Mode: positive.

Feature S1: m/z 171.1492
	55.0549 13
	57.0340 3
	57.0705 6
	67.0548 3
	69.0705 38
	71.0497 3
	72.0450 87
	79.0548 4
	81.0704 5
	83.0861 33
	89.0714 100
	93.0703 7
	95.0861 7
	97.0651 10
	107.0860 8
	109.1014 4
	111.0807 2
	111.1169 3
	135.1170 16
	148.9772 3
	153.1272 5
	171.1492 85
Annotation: [M+H]+ of C9H18N2O; a weak lead is 3-Cyclohexyl-1,1-dimethylurea, CN(C)C(=O)NC1CCCCC1 or something close to it. (p = 0.56). It comes off at 6.8 min.
Assigned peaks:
- 171.1492 = precursor
- 109.1014 = C8H13+ (loss of CH6N2O)
- 107.0860 = C8H11+ (loss of CH8N2O)
- 97.0651 = C6H9O+ (loss of C3H10N2)
- 95.0861 = C7H11+ (loss of C2H8N2O)
- 93.0703 = C7H9+ (loss of C2H10N2O)
- 89.0714 = C3H9N2O+ (loss of C6H10)
- 83.0861 = C6H11+ (loss of C3H8N2O)
- 81.0704 = C6H9+ (loss of C3H10N2O)
- 72.0450 = C3H6NO+ (loss of C6H13N)
- 69.0705 = C5H9+
- 57.0705 = C4H9+
- 55.0549 = C4H7+
Ranked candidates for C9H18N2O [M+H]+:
- 3-Cyclohexyl-1,1-dimethylurea, CN(C)C(=O)NC1CCCCC1, p=0.30
- other, p=0.70

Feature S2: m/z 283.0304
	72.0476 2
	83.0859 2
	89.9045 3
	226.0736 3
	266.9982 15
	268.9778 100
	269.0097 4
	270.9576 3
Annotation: Reads as inorganic or metal-containing ion. (p = 0.80). It comes off at 7.0 min.

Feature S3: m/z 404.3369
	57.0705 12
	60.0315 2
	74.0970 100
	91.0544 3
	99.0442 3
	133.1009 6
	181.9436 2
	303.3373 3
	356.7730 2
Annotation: Tentative composition C22H46NO5+. (p = 0.76). It comes off at 7.1 min.
Assigned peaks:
- 133.1009 = C10H13+
- 74.0970 = C4H12N+
- 57.0705 = C4H9+

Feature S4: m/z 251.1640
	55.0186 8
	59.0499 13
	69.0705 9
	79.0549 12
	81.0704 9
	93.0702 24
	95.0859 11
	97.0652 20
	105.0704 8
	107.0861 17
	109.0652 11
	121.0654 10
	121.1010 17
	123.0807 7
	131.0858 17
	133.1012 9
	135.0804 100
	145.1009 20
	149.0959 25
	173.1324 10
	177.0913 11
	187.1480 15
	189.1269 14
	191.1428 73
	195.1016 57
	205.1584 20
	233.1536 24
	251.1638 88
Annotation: Ion C15H23O3+, likely [M+H]+ of C15H22O3; structure open. (p = 0.74). It comes off at 7.2 min.
Assigned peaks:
- 251.1638 = precursor
- 233.1536 = C15H21O2+ (loss of H2O)
- 205.1584 = C14H21O+ (loss of CH2O2)
- 195.1016 = C11H15O3+ (loss of C4H8)
- 191.1428 = C13H19O+ (loss of C2H4O2)
- 187.1480 = C14H19+ (loss of CH2O2 + H2O)
- 177.0913 = C11H13O2+ (loss of C4H10O)
- 173.1324 = C13H17+ (loss of C2H6O3)
- 149.0959 = C10H13O+
- 145.1009 = C11H13+
- 135.0804 = C9H11O+
- 133.1012 = C10H13+
- 131.0858 = C10H11+
- 123.0807 = C8H11O+
- 121.1010 = C9H13+
- 121.0654 = C8H9O+
- 109.0652 = C7H9O+
- 107.0861 = C8H11+
- 105.0704 = C8H9+
- 97.0652 = C6H9O+
- 95.0859 = C7H11+
- 93.0702 = C7H9+
- 81.0704 = C6H9+
- 79.0549 = C6H7+
- 69.0705 = C5H9+
- 59.0499 = C3H7O+
- 55.0186 = C3H3O+

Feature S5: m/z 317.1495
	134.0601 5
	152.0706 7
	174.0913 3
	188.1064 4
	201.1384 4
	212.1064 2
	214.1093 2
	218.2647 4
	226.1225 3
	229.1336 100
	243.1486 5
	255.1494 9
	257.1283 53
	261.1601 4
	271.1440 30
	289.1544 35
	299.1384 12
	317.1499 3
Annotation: Ion C17H21N2O4+, likely [M+H]+ of C17H20N2O4; structure open. Class: Tetrapyrroles and derivatives. (p = 0.86). It comes off at 7.2 min.
Assigned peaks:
- 317.1499 = precursor
- 271.1440 = C16H19N2O2+ (loss of CH2O2)
- 257.1283 = C15H17N2O2+ (loss of C2H4O2)
- 255.1494 = C16H19N2O+ (loss of CH2O3)
- 229.1336 = C14H17N2O+ (loss of C3H4O3)
- 152.0706 = C8H10NO2+
- 134.0601 = C8H8NO+
Ranked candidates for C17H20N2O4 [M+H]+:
- CCC1=C(C)C(=O)NC1=Cc1[nH]c(C=O)c(CCC(=O)O)c1C (in silico), p=0.11
- CCC1=C(C)C(=Cc2[nH]c(C=O)c(CCC(=O)O)c2C)NC1=O (in silico), p=0.05
- other, p=0.84

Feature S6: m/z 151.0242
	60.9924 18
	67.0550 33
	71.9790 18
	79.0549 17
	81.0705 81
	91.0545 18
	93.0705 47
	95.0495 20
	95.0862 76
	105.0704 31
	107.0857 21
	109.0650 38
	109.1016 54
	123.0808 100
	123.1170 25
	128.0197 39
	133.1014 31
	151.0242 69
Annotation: No confident match or formula. It comes off at 7.2 min.

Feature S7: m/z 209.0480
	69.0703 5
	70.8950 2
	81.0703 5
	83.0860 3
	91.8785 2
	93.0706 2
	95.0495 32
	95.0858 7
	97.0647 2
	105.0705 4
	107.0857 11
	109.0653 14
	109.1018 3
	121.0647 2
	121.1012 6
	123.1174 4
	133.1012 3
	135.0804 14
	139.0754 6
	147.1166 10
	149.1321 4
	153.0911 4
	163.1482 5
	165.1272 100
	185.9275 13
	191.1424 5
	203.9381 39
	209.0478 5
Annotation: Reads as inorganic or metal-containing ion. A better scan would help confirm this. (p = 0.78). It comes off at 7.3 min.

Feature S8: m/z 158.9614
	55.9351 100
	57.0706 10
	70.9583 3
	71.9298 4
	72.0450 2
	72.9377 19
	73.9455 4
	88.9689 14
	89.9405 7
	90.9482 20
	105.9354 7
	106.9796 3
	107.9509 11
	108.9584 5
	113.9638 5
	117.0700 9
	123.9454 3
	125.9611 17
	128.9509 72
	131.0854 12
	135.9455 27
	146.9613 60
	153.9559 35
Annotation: Reads as inorganic or metal-containing ion. (p = 0.80). It comes off at 7.3 min.

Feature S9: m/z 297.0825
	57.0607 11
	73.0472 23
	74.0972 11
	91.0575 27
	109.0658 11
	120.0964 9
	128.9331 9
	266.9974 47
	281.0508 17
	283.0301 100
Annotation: Likely iron adduct ion: FeC10H25O4S+. (p = 0.68). It comes off at 7.3 min.

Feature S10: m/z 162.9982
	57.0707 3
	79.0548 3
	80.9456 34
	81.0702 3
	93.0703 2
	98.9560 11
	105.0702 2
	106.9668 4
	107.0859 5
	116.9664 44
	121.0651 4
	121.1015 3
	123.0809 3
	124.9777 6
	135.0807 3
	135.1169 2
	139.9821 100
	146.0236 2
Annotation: Reads as inorganic or metal-containing ion. (p = 0.80). It comes off at 7.3 min.

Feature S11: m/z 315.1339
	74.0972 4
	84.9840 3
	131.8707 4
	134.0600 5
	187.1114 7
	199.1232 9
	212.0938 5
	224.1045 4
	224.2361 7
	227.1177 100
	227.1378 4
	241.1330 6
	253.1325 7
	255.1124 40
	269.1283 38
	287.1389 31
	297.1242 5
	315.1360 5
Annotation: [M+H]+ of C17H18N2O4; a weak lead is C=CC1=C(C)C(=O)NC1=Cc1[nH]c(C=O)c(CCC(=O)O)c1C or something close to it. Class: Tetrapyrroles and derivatives. (p = 0.51). It comes off at 7.4 min.
Assigned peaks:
- 315.1360 = precursor
- 297.1242 = C17H17N2O3+ (loss of H2O)
- 287.1389 = C16H19N2O3+ (loss of CO)
- 269.1283 = C16H17N2O2+ (loss of CH2O2)
- 227.1177 = C14H15N2O+ (loss of C3H4O3)
- 199.1232 = C13H15N2+
- 187.1114 = C13H15O+
- 134.0600 = C8H8NO+
Ranked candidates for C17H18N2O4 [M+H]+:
- C=CC1=C(C)C(=O)NC1=Cc1[nH]c(C=O)c(CCC(=O)O)c1C, p=0.30
- C=CC1=C(C)C(=Cc2[nH]c(C=O)c(CCC(=O)O)c2C)NC1=O, p=0.23
- other, p=0.47

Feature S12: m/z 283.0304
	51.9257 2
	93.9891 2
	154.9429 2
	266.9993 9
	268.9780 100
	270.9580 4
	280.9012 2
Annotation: Reads as inorganic or metal-containing ion. (p = 0.80). It comes off at 7.6 min.

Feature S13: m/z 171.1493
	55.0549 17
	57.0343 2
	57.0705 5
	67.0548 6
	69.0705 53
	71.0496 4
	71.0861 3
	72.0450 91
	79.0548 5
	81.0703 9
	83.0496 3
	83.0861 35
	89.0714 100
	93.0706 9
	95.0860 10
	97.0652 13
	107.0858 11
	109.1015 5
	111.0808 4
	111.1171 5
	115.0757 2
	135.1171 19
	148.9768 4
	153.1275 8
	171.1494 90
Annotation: [M+H]+ of C9H18N2O; a weak lead is 3-Cyclohexyl-1,1-dimethylurea, CN(C)C(=O)NC1CCCCC1 or something close to it. (p = 0.55). It comes off at 7.6 min.
Assigned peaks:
- 171.1494 = precursor
- 111.1171 = C8H15+ (loss of CH4N2O)
- 111.0808 = C7H11O+ (loss of C2H8N2)
- 109.1015 = C8H13+ (loss of CH6N2O)
- 107.0858 = C8H11+ (loss of CH8N2O)
- 97.0652 = C6H9O+ (loss of C3H10N2)
- 95.0860 = C7H11+ (loss of C2H8N2O)
- 93.0706 = C7H9+ (loss of C2H10N2O)
- 89.0714 = C3H9N2O+ (loss of C6H10)
- 83.0861 = C6H11+ (loss of C3H8N2O)
- 81.0703 = C6H9+ (loss of C3H10N2O)
- 79.0548 = C6H7+ (loss of C3H12N2O)
- 72.0450 = C3H6NO+ (loss of C6H13N)
- 69.0705 = C5H9+
- 67.0548 = C5H7+
- 57.0705 = C4H9+
- 55.0549 = C4H7+
Ranked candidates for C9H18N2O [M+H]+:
- 3-Cyclohexyl-1,1-dimethylurea, CN(C)C(=O)NC1CCCCC1, p=0.30
- other, p=0.70

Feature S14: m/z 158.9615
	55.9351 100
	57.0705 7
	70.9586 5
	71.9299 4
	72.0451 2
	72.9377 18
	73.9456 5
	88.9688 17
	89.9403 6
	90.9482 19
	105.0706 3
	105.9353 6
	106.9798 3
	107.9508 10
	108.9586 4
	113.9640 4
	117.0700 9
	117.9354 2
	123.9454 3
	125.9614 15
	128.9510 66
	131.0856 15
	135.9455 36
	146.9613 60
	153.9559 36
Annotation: Reads as inorganic or metal-containing ion. (p = 0.80). It comes off at 7.6 min.

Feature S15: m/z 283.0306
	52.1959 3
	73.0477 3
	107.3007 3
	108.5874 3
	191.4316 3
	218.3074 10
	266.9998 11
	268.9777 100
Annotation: Reads as inorganic or metal-containing ion. (p = 0.80). It comes off at 7.6 min.

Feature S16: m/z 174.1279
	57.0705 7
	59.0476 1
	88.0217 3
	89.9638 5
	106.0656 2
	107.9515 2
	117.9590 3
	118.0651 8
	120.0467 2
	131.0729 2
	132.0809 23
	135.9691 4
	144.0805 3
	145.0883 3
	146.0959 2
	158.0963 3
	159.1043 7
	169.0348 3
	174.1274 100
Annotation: [M+H]+ of C12H15N; best candidate, uncertain: 2,2,4-Trimethyl-1,2-dihydroquinoline, CC1=CC(C)(C)Nc2ccccc21. (p = 0.63). It comes off at 7.7 min.
Assigned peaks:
- 174.1274 = precursor
- 159.1043 = C11H13N+•
- 158.0963 = C11H12N+ (loss of CH4)
- 146.0959 = C10H12N+ (loss of C2H4)
- 145.0883 = C10H11N+•
- 144.0805 = C10H10N+ (loss of C2H6)
- 132.0809 = C9H10N+ (loss of C3H6)
- 118.0651 = C8H8N+ (loss of C4H8)
- 106.0656 = C7H8N+ (loss of C5H8)
- 57.0705 = C4H9+
Ranked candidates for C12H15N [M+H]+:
- 2,2,4-Trimethyl-1,2-dihydroquinoline, CC1=CC(C)(C)Nc2ccccc21, p=0.63
- 3-tert-butyl-1H-indole, CC(C)(C)c1c[nH]c2ccccc12, p=0.06
- 2-tert-butyl-3H-indole, CC(C)(C)C1=Nc2ccccc2C1, p=0.04
- other, p=0.27

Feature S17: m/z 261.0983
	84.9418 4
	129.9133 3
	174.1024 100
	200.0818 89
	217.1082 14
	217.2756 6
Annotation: Ion C12H13N4O3+, likely [M+H]+ of C12H12N4O3; structure open. (p = 0.78). It comes off at 7.7 min.
Assigned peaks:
- 217.1082 = C11H13N4O+ (loss of CO2)
- 200.0818 = C11H10N3O+ (loss of CH3NO2)
- 174.1024 = C10H12N3+ (loss of C2HNO3)

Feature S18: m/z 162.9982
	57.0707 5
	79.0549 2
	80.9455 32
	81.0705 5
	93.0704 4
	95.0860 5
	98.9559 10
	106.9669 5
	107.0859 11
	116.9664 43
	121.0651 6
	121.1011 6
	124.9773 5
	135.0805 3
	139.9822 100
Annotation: Reads as inorganic or metal-containing ion. (p = 0.80). It comes off at 7.8 min.

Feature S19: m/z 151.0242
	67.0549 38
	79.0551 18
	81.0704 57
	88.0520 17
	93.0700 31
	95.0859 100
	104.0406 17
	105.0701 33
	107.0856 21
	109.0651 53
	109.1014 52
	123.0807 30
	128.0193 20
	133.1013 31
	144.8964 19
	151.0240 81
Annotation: Unknown. It comes off at 8.0 min.

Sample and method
Species: Desmonostoc sp. PCC 7906
MS platform: Q Exactive HF
Run details: method: C18 reverse phase, positive ESI, Q Exactive HF; extract: solid-phase extraction of supernatant; material: culture supernatant (SPE)
Title: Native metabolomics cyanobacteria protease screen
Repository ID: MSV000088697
